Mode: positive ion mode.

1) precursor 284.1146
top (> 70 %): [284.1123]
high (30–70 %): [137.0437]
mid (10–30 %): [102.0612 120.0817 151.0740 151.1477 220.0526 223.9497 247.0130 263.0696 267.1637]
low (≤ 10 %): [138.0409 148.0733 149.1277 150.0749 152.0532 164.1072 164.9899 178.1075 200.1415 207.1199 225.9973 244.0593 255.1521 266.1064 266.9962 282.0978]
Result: Small ions: 151.1477 C11H19+. Formula: undetermined. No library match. Retention time: 42 s.

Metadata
Organism or sample type: Homo sapiens
Mass spectrometer: maXis
Study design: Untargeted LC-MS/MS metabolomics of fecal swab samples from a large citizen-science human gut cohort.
Clinical group: unhealthy (not otherwise specified)
Extract: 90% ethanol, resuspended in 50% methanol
Material: feces
Title: AmericanGut3K dataset
Keywords: Fecal
